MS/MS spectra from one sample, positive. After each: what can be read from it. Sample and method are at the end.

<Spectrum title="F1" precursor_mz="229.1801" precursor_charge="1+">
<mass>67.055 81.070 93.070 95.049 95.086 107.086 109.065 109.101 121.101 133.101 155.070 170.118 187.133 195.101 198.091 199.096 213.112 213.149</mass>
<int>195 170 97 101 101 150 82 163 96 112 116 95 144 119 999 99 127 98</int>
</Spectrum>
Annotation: Tentative composition C13H25O3+. Some main peaks are unassigned, so the spectrum may be mixed. Observed at 121 s.

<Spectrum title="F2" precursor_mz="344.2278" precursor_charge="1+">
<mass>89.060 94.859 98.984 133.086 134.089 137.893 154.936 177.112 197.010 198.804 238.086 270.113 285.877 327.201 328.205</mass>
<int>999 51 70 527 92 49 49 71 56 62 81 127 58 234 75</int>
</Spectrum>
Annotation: Tentatively heptaethylene glycol, OCCOCCOCCOCCOCCOCCOCCO (C14H30O8, [M+NH4]+). The call may need more than this one scan. Observed at 124 s.
Fragment ions: 327.201: C14H31O8+; 177.112: C8H17O4+; 133.086: C6H13O3+; 89.060: C4H9O2+
Possible structures for C14H30O8 [M+NH4]+ (probability): heptaethylene glycol, OCCOCCOCCOCCOCCOCCOCCO: 0.51; not listed: 0.49

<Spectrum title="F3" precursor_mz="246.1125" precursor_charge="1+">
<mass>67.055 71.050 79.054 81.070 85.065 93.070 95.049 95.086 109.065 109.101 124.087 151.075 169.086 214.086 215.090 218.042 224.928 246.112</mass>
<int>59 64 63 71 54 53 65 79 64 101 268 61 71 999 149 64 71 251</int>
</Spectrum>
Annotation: Tentative composition C14H16NO3+. Observed at 117 s.
Fragment ions: 246.112: precursor; 214.086: C13H12NO2+; 169.086: C9H13O3+; 151.075: C9H11O2+; 109.101: C8H13+; 109.065: C7H9O+; 95.086: C7H11+; 95.049: C6H7O+; 93.070: C7H9+; 85.065: C5H9O+; 81.070: C6H9+; 79.054: C6H7+; 71.050: C4H7O+; 67.055: C5H7+

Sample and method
Instrument: Q Exactive
Study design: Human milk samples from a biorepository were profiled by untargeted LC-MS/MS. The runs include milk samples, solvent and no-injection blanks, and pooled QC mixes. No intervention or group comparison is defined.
Sample metadata: method: pooled QC mix; run type: pooled QC
Tags: Human milk, Breastmilk
